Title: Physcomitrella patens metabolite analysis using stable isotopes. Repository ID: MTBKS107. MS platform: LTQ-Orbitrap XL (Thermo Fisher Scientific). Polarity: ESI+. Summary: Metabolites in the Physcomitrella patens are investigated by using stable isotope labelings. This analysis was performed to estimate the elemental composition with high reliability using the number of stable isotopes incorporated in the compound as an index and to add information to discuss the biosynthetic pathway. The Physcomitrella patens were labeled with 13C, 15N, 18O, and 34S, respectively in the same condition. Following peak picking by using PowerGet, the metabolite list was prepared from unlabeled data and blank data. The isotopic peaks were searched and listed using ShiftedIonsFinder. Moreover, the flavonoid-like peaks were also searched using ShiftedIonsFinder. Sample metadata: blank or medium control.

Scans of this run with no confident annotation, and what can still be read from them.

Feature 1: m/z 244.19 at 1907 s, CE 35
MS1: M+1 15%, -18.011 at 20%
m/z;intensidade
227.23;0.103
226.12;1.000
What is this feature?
Ion formula probably C13H26NO3+. This scan alone may not settle the call.

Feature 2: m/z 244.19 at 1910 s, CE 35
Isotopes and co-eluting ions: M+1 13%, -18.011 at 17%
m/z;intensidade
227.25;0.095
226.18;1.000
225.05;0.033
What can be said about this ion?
Ion formula C13H26NO3+; adduct and structure open. This scan alone may not settle the call.

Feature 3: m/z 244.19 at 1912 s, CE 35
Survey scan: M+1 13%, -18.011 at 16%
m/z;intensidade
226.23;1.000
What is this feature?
Ion formula probably C13H26NO3+. This scan alone may not settle the call.

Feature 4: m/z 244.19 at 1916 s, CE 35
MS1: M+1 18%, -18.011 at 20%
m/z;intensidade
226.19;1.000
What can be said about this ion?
Ion formula probably C13H26NO3+. This scan alone may not settle the call.

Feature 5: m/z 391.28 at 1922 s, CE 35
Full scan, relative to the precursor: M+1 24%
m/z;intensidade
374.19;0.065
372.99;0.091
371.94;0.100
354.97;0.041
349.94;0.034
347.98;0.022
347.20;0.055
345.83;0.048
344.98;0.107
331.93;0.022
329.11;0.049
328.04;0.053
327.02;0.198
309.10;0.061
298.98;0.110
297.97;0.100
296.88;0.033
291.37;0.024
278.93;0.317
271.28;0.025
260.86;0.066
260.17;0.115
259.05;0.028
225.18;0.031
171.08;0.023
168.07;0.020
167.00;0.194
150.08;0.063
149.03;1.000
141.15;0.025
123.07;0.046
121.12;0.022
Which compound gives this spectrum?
Ion formula probably C24H39O4+. This spectrum alone may not be enough to confirm it.

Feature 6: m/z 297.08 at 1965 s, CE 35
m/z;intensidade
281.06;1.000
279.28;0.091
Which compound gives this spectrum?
Likely siloxane background ion. This scan alone may not settle the call. Confidence 0.93.

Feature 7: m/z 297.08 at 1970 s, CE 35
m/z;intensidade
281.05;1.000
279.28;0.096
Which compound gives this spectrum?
Likely siloxane background ion. This scan alone may not settle the call. Confidence 0.93.

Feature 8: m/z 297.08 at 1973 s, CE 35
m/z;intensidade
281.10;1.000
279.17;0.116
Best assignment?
Likely siloxane background ion. This scan alone may not settle the call. Confidence 0.93.

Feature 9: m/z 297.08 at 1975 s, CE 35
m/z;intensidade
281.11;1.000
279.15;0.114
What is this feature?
Likely siloxane background ion. This scan alone may not settle the call. Confidence 0.93.

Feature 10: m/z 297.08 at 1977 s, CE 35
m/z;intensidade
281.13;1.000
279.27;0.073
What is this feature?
Likely siloxane background ion. This scan alone may not settle the call. Confidence 0.93.

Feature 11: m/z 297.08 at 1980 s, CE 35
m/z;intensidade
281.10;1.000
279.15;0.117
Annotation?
Likely siloxane background ion. This scan alone may not settle the call. Confidence 0.93.

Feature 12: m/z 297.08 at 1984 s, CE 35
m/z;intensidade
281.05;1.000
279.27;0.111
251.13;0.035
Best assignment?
Likely siloxane background ion. This scan alone may not settle the call. Confidence 0.93.

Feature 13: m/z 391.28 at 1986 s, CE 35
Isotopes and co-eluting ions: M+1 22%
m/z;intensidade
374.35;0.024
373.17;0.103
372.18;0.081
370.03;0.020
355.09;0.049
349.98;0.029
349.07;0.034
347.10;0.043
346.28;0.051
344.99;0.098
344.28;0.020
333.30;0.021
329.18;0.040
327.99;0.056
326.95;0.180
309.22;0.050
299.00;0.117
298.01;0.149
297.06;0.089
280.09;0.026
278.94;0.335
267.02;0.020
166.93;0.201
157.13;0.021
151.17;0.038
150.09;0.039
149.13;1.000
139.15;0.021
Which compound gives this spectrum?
Ion formula probably C24H39O4+.

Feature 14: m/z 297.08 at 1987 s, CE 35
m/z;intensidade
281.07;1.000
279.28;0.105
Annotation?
Likely siloxane background ion. This scan alone may not settle the call. Confidence 0.93.

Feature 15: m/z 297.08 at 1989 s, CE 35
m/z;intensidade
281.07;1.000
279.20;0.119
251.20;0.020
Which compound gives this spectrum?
Likely siloxane background ion. This scan alone may not settle the call. Confidence 0.93.
